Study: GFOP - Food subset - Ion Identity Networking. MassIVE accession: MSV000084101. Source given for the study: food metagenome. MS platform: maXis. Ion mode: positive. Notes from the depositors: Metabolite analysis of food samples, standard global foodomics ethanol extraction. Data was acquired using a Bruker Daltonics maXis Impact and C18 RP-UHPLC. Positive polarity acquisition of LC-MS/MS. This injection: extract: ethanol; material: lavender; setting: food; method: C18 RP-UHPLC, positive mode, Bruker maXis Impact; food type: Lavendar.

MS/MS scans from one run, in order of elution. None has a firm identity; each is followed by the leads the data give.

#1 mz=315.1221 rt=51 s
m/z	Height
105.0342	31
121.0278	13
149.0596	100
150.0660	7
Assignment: Likely Diethylene glycol dibenzoate, O=C(OCCOCCOC(=O)c1ccccc1)c1ccccc1 or a close isomer (C18H18O5, [M+H]+).
Peaks:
105.0342 C7H5O+
121.0278 C7H5O2+ loss of C11H14O3
149.0596 C9H9O2+ loss of C9H10O3
Ranked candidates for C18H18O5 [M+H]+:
Diethylene glycol dibenzoate, O=C(OCCOCCOC(=O)c1ccccc1)c1ccccc1 (42%)
not listed (58%)

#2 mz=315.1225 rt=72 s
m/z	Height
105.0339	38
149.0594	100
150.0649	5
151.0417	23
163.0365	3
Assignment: Likely Diethylene glycol dibenzoate, O=C(OCCOCCOC(=O)c1ccccc1)c1ccccc1 or a close isomer (C18H18O5, [M+H]+).
Peaks:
105.0339 C7H5O+
149.0594 C9H9O2+ loss of C9H10O3
Ranked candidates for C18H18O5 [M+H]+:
Diethylene glycol dibenzoate, O=C(OCCOCCOC(=O)c1ccccc1)c1ccccc1 (42%)
not listed (58%)

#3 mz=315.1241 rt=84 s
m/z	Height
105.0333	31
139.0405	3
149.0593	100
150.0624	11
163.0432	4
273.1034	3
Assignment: Likely Diethylene glycol dibenzoate, O=C(OCCOCCOC(=O)c1ccccc1)c1ccccc1 or a close isomer (C18H18O5, [M+H]+).
Peaks:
105.0333 C7H5O+
149.0593 C9H9O2+ loss of C9H10O3
Ranked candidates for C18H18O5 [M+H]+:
Diethylene glycol dibenzoate, O=C(OCCOCCOC(=O)c1ccccc1)c1ccccc1 (42%)
not listed (58%)

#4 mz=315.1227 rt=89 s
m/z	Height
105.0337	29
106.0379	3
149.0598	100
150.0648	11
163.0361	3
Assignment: Likely Diethylene glycol dibenzoate, O=C(OCCOCCOC(=O)c1ccccc1)c1ccccc1 or a close isomer (C18H18O5, [M+H]+).
Peaks:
105.0337 C7H5O+
149.0598 C9H9O2+ loss of C9H10O3
Ranked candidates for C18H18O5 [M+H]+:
Diethylene glycol dibenzoate, O=C(OCCOCCOC(=O)c1ccccc1)c1ccccc1 (42%)
not listed (58%)

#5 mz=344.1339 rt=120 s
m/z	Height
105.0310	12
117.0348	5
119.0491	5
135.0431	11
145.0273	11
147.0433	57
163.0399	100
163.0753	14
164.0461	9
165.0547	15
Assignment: [M+NH4]+ of C15H18O8; a weak lead is Coumaroyl Hexoside, O=C(C=Cc1ccc(O)cc1)OC1OC(CO)C(O)C(O)C1O or something close to it. A better scan would help confirm this.
Peaks:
119.0491 C8H7O+
147.0433 C9H7O2+ loss of C6H15NO6
163.0399 C9H7O3+ loss of C6H15NO5
163.0753 C10H11O2+ loss of C5H11NO6
165.0547 C9H9O3+ loss of C6H13NO5
Ranked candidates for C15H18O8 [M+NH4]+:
Coumaroyl Hexoside, O=C(C=Cc1ccc(O)cc1)OC1OC(CO)C(O)C(O)C1O (53%)
O=C(C=Cc1ccccc1O)OC1OC(CO)C(O)C(O)C1O (4%)
O=C(C=Cc1ccc(O)cc1)OCC1OC(O)C(O)C(O)C1O (4%)
O=C(O)C=Cc1ccc(OC2OC(CO)C(O)C(O)C2O)cc1 (4%)
not listed (35%)

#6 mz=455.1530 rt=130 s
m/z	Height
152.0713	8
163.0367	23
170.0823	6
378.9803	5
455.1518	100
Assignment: [M+Na]+ of C19H28O11; a weak lead is osmanthuside H, OCC1(O)COC(OCC2OC(OCCc3ccc(O)cc3)C(O)C(O)C2O)C1O or something close to it. This ion alone may not settle the call.
Peaks:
163.0367 C7H8NaO3+
455.1518 precursor

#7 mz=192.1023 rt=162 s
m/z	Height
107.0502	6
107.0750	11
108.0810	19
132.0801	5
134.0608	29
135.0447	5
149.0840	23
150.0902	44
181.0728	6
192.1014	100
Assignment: Ion formula C11H14NO2+; adduct and structure open. Class: Pyridines and derivatives. A better scan would help confirm this.
Peaks:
108.0810 C7H10N+ loss of C4H4O2
132.0801 C9H10N+ loss of C2H4O2
134.0608 C8H8NO+ loss of C3H6O
135.0447 C8H7O2+ loss of C3H7N
149.0840 C9H11NO+•
192.1014 precursor

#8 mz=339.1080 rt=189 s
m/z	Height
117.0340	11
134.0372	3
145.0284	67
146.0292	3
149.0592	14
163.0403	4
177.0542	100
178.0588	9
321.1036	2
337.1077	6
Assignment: [M+H-H2O]+ of C16H20O9; a weak lead is HY-N2723, COc1cc(C=CC(=O)OCC2OC(O)C(O)C(O)C2O)ccc1O or something close to it. Class: Cinnamic acids and derivatives.
Peaks:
117.0340 C8H5O+
145.0284 C9H5O2+ loss of C7H14O6
149.0592 C9H9O2+ loss of C7H10O6
177.0542 C10H9O3+ loss of C6H10O5
Ranked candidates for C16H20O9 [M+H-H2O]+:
HY-N2723, COc1cc(C=CC(=O)OCC2OC(O)C(O)C(O)C2O)ccc1O (10%)
Feruloyl Hexoside, COc1cc(C=CC(=O)OC2OC(CO)C(O)C(O)C2O)ccc1O (10%)
not listed (80%)

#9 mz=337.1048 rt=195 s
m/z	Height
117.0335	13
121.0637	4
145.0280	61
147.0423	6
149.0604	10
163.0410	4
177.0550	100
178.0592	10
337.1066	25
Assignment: Likely p-Hydroxyphenethyl trans-ferulate, COc1cc(C=CC(=O)OCCc2ccc(O)cc2)ccc1O or a close isomer (C18H18O5, [M+Na]+).
Peaks:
117.0335 C8H5O+
145.0280 C9H5O2+ loss of C9H13NaO3
147.0423 C7H8NaO2+ loss of C11H10O3
149.0604 C9H9O2+ loss of C9H9NaO3
177.0550 C10H9O3+ loss of C8H9NaO2
337.1066 precursor

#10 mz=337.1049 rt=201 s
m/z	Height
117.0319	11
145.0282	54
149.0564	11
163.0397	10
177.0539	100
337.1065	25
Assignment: Likely p-Hydroxyphenethyl trans-ferulate, COc1cc(C=CC(=O)OCCc2ccc(O)cc2)ccc1O or a close isomer (C18H18O5, [M+Na]+).
Peaks:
117.0319 C6H6NaO+
145.0282 C9H5O2+ loss of C9H13NaO3
149.0564 C7H10NaO2+ loss of C11H8O3
163.0397 C9H7O3+ loss of C9H11NaO2
177.0539 C10H9O3+ loss of C8H9NaO2
337.1065 precursor

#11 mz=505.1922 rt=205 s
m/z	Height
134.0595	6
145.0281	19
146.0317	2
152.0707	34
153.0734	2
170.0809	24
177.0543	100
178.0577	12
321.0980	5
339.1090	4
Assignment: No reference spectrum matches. No confident formula. By mass alone: 170.0809 C8H12NO3+, 152.0707 C8H10NO2+.

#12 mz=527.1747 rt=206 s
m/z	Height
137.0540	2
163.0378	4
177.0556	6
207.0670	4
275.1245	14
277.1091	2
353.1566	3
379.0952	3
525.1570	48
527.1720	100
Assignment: Ion formula C22H32NaO13+; adduct and structure open. This ion alone may not settle the call.

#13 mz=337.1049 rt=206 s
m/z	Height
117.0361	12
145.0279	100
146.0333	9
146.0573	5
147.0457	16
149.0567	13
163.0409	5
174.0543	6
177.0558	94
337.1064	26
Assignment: Ion formula probably C18H18NaO5+. A better scan would help confirm this.

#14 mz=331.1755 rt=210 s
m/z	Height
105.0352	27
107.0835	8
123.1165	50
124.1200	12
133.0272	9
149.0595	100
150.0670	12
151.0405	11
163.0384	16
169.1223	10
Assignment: Ion C16H27O7+, likely [M+H]+ of C16H26O7; structure open. A better scan would help confirm this.
Peaks:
123.1165 C9H15+
149.0595 C9H9O2+ loss of C7H18O5
150.0670 C9H10O2+•
163.0384 C9H7O3+ loss of C7H20O4
169.1223 C10H17O2+ loss of C6H10O5
Ranked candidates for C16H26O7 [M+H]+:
Schizonepetoside D, C=C(COC1OC(CO)C(O)C(O)C1O)C1CCC(C)CC1=O (9%)
Picrocrocin, CC1=C(C=O)C(C)(C)CC(OC2OC(CO)C(O)C(O)C2O)C1 (5%)
not listed (86%)

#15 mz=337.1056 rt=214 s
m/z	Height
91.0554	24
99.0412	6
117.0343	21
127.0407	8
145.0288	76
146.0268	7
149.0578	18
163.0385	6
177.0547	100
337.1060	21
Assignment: Likely p-Hydroxyphenethyl trans-ferulate, COc1cc(C=CC(=O)OCCc2ccc(O)cc2)ccc1O or a close isomer (C18H18O5, [M+Na]+).
Peaks:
99.0412 C3H8NaO2+
117.0343 C8H5O+
145.0288 C9H5O2+ loss of C9H13NaO3
149.0578 C7H10NaO2+ loss of C11H8O3
163.0385 C9H7O3+ loss of C9H11NaO2
177.0547 C10H9O3+ loss of C8H9NaO2
337.1060 precursor

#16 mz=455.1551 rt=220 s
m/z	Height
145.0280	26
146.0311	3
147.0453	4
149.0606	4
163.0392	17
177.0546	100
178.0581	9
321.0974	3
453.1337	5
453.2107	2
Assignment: Ion C21H27O11+, likely [M+H]+ of C21H26O11; structure open.
Peaks:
145.0280 C9H5O2+
149.0606 C9H9O2+
163.0392 C9H7O3+
177.0546 C10H9O3+
Ranked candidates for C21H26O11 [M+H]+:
COc1cc(C=CC(=O)OCC2OC(OC3COC(=O)C3C)C(O)C(O)C2O)ccc1O (in silico) (14%)
COC(=O)CCC(CC(O)C(=O)OC)(OC(=O)C=Cc1ccc(O)c(OC)c1)C(=O)OC (3%)
not listed (83%)

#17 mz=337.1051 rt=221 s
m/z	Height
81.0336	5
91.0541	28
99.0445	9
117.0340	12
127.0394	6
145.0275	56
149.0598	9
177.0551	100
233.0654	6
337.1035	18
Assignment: Likely p-Hydroxyphenethyl trans-ferulate, COc1cc(C=CC(=O)OCCc2ccc(O)cc2)ccc1O or a close isomer (C18H18O5, [M+Na]+).
Peaks:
81.0336 C5H5O+
91.0541 C7H7+
99.0445 C5H7O2+
117.0340 C8H5O+
127.0394 C6H7O3+
145.0275 C9H5O2+ loss of C9H13NaO3
149.0598 C9H9O2+ loss of C9H9NaO3
177.0551 C10H9O3+ loss of C8H9NaO2
337.1035 precursor

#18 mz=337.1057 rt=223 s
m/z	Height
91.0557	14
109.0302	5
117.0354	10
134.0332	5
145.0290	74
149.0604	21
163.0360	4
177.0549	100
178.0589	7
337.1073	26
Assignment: Likely p-Hydroxyphenethyl trans-ferulate, COc1cc(C=CC(=O)OCCc2ccc(O)cc2)ccc1O or a close isomer (C18H18O5, [M+Na]+).
Peaks:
145.0290 C9H5O2+ loss of C9H13NaO3
149.0604 C9H9O2+ loss of C9H9NaO3
163.0360 C7H8NaO3+ loss of C11H10O2
177.0549 C10H9O3+ loss of C8H9NaO2
337.1073 precursor

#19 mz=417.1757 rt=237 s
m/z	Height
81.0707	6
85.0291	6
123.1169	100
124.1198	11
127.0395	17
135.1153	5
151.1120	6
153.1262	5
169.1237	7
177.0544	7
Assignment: Ion C19H29O10+, likely [M+H]+ of C19H28O10; structure open.
Peaks:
81.0707 C6H9+
85.0291 C4H5O2+
123.1169 C9H15+
127.0395 C6H7O3+
151.1120 C10H15O+
177.0544 C10H9O3+

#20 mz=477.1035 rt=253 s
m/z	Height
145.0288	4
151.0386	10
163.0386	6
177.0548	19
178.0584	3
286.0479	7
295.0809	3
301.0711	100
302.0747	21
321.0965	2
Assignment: [M+H]+ of C22H20O12; a weak lead is Diosmetin 7-glucuronide, COc1ccc(-c2cc(=O)c3c(O)cc(OC4OC(C(=O)O)C(O)C(O)C4O)cc3o2)cc1O or something close to it. Class: Flavonoids.
Peaks:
145.0288 C9H5O2+
151.0386 C8H7O3+
163.0386 C9H7O3+
177.0548 C10H9O3+
301.0711 C16H13O6+ loss of C6H8O6

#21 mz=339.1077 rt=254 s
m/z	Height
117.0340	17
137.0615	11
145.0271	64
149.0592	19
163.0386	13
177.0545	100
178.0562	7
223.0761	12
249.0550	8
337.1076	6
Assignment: Ion formula C16H19O8+; adduct and structure open. A better scan would help confirm this.
Peaks:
117.0340 C8H5O+
149.0592 C9H9O2+ loss of C7H10O6
163.0386 C9H7O3+ loss of C7H12O5
177.0545 C10H9O3+ loss of C6H10O5
223.0761 C15H11O2+ loss of CH8O6
249.0550 C16H9O3+ loss of H10O5

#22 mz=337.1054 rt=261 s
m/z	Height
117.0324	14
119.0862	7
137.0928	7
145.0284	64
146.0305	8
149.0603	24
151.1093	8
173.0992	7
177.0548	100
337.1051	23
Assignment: Likely p-Hydroxyphenethyl trans-ferulate, COc1cc(C=CC(=O)OCCc2ccc(O)cc2)ccc1O or a close isomer (C18H18O5, [M+Na]+).
Peaks:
119.0862 C9H11+
145.0284 C9H5O2+ loss of C9H13NaO3
149.0603 C9H9O2+ loss of C9H9NaO3
177.0548 C10H9O3+ loss of C8H9NaO2
337.1051 precursor

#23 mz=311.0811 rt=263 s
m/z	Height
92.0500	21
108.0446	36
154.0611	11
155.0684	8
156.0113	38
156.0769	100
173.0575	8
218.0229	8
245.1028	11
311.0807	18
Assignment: Likely Sulfadimethoxine, COc1cc(NS(=O)(=O)c2ccc(N)cc2)nc(OC)n1 (C12H14N4O4S, [M+H]+).
Peaks:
92.0500 C6H6N+ (piece *c1ccc(N)cc1)
108.0446 C6H6NO+
154.0611 C6H8N3O2+ (piece *Nc1cc(OC)nc(OC)n1)
156.0113 C6H6NO2S+ (piece *S(=O)(=O)c1ccc(N)cc1)
156.0769 C6H10N3O2+ (piece *Nc1cc(OC)nc(OC)n1)
218.0229 C6H8N3O4S+ (piece *S(=O)(=O)Nc1cc(OC)nc(OC)n1)
245.1028 C12H13N4O2+ loss of H2O2S
311.0807 precursor
Ranked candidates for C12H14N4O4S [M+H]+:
Sulfadimethoxine, COc1cc(NS(=O)(=O)c2ccc(N)cc2)nc(OC)n1 (79%)
sulphamoprine, COc1cc(OC)nc(NS(=O)(=O)c2ccc(N)cc2)n1 (9%)
Sulfadoxine, COc1ncnc(NS(=O)(=O)c2ccc(N)cc2)c1OC (5%)
not listed (7%)

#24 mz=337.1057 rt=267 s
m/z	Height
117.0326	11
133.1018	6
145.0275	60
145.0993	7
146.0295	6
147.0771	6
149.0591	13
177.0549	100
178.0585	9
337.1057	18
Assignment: Likely p-Hydroxyphenethyl trans-ferulate, COc1cc(C=CC(=O)OCCc2ccc(O)cc2)ccc1O or a close isomer (C18H18O5, [M+Na]+).
Peaks:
117.0326 C8H5O+
133.1018 C10H13+
145.0275 C9H5O2+ loss of C9H13NaO3
149.0591 C9H9O2+ loss of C9H9NaO3
177.0549 C10H9O3+ loss of C8H9NaO2
337.1057 precursor

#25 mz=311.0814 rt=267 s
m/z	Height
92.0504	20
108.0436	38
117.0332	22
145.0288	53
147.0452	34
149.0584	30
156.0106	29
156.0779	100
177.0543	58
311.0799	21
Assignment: Likely Sulfadimethoxine, COc1cc(NS(=O)(=O)c2ccc(N)cc2)nc(OC)n1 (C12H14N4O4S, [M+H]+). Class: Benzene and substituted derivatives.
Peaks:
92.0504 C6H6N+ (piece *c1ccc(N)cc1)
108.0436 C6H6NO+
117.0332 C8H5O+ loss of C4H10N4O3S
145.0288 C9H5O2+ loss of C3H10N4O2S
149.0584 C7H7N3O+•
156.0106 C6H6NO2S+ (piece *S(=O)(=O)c1ccc(N)cc1)
177.0543 C10H9O3+ loss of C2H6N4OS
311.0799 precursor
Ranked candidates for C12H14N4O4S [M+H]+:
Sulfadimethoxine, COc1cc(NS(=O)(=O)c2ccc(N)cc2)nc(OC)n1 (79%)
Sulfadoxine, COc1ncnc(NS(=O)(=O)c2ccc(N)cc2)c1OC (10%)
sulphamoprine, COc1cc(OC)nc(NS(=O)(=O)c2ccc(N)cc2)n1 (7%)
not listed (4%)

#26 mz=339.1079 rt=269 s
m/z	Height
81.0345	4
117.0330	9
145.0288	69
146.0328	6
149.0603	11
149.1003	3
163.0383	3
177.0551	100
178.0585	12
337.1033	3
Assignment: [M+H-H2O]+ of C16H20O9; a weak lead is HY-N2723, COc1cc(C=CC(=O)OCC2OC(O)C(O)C(O)C2O)ccc1O or something close to it. Class: Cinnamic acids and derivatives.
Peaks:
81.0345 C5H5O+
117.0330 C8H5O+
145.0288 C9H5O2+ loss of C7H14O6
149.0603 C9H9O2+ loss of C7H10O6
177.0551 C10H9O3+ loss of C6H10O5
Ranked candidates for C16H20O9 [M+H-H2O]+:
HY-N2723, COc1cc(C=CC(=O)OCC2OC(O)C(O)C(O)C2O)ccc1O (11%)
Feruloyl Hexoside, COc1cc(C=CC(=O)OC2OC(CO)C(O)C(O)C2O)ccc1O (11%)
not listed (78%)

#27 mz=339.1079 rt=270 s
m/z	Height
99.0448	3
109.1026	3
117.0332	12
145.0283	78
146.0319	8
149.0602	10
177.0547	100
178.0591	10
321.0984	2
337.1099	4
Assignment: [M+H-H2O]+ of C16H20O9; a weak lead is HY-N2723, COc1cc(C=CC(=O)OCC2OC(O)C(O)C(O)C2O)ccc1O or something close to it. Class: Cinnamic acids and derivatives.
Peaks:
117.0332 C8H5O+
145.0283 C9H5O2+ loss of C7H14O6
149.0602 C9H9O2+ loss of C7H10O6
177.0547 C10H9O3+ loss of C6H10O5
Ranked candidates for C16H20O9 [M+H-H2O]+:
HY-N2723, COc1cc(C=CC(=O)OCC2OC(O)C(O)C(O)C2O)ccc1O (11%)
Feruloyl Hexoside, COc1cc(C=CC(=O)OC2OC(CO)C(O)C(O)C2O)ccc1O (11%)
not listed (78%)

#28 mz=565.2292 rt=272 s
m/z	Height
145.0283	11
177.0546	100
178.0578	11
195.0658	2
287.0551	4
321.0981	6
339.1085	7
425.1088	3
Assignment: Ion C28H37O12+, likely [M+H]+ of C28H36O12; structure open.
Peaks:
145.0283 C9H5O2+
177.0546 C10H9O3+
339.1085 C16H19O8+
Ranked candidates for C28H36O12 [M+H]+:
COc1cc(C=CC(=O)OCC2OC(OCCC=CCC3C(=O)CCC3CC(=O)O)C(O)C(O)C2O)ccc1O (48%)
not listed (52%)

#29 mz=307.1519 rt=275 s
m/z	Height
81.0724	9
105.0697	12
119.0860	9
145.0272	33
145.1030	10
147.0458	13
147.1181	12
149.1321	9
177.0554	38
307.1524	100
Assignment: Ion formula probably C15H24NaO5+.

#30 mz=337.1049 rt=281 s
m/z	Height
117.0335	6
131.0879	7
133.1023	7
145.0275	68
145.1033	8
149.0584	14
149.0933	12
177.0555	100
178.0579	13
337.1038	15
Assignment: Likely Diethylene glycol dibenzoate, O=C(OCCOCCOC(=O)c1ccccc1)c1ccccc1 (C18H18O5, [M+Na]+). This ion alone may not settle the call.
Peaks:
117.0335 C8H5O+
145.0275 C9H5O2+ loss of C9H13NaO3
177.0555 C10H9O3+ loss of C8H9NaO2
337.1038 precursor

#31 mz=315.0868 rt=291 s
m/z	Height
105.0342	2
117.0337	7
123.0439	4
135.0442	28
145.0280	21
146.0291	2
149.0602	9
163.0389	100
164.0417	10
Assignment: Ion C17H15O6+, likely [M+H]+ of C17H14O6; structure open.
Peaks:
117.0337 C8H5O+ loss of C9H10O5
135.0442 C8H7O2+ loss of C9H8O4
145.0280 C9H5O2+ loss of C8H10O4
149.0602 C9H9O2+ loss of C8H6O4
163.0389 C9H7O3+ loss of C8H8O3
Ranked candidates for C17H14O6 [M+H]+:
3,4-Dihydroxycinnamoyl-(Z)-2-(3,4-dihydroxyphenyl)ethenol, O=C(C=Cc1ccc(O)c(O)c1)OC=Cc1ccc(O)c(O)c1 (27%)
O=C(C=Cc1ccc(O)c(O)c1)Cc1ccc(O)cc1C(=O)O (6%)
O=C(C=Cc1ccc(O)c(O)c1)OC=Cc1cc(O)cc(O)c1 (4%)
not listed (63%)

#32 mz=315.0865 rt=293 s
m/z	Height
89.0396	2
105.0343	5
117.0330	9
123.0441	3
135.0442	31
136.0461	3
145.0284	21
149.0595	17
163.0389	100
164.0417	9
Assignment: Ion C17H15O6+, likely [M+H]+ of C17H14O6; structure open.
Peaks:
105.0343 C7H5O+
117.0330 C8H5O+ loss of C9H10O5
135.0442 C8H7O2+ loss of C9H8O4
145.0284 C9H5O2+ loss of C8H10O4
149.0595 C9H9O2+ loss of C8H6O4
163.0389 C9H7O3+ loss of C8H8O3
Ranked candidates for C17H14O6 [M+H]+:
3,4-Dihydroxycinnamoyl-(Z)-2-(3,4-dihydroxyphenyl)ethenol, O=C(C=Cc1ccc(O)c(O)c1)OC=Cc1ccc(O)c(O)c1 (27%)
O=C(C=Cc1ccc(O)c(O)c1)Cc1ccc(O)cc1C(=O)O (6%)
O=C(C=Cc1ccc(O)c(O)c1)OC=Cc1cc(O)cc(O)c1 (4%)
not listed (63%)

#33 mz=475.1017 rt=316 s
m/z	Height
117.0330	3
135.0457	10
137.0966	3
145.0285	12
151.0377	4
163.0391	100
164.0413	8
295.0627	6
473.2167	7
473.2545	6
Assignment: Ion formula probably C26H19O9+.
Peaks:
145.0285 C9H5O2+
163.0391 C9H7O3+

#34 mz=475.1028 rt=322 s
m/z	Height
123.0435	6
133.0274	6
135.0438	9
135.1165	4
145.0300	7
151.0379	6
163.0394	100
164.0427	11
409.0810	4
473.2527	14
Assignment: Ion formula probably C26H19O9+. This ion alone may not settle the call.
Peaks:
123.0435 C7H7O2+
133.0274 C8H5O2+
135.0438 C8H7O2+
163.0394 C9H7O3+
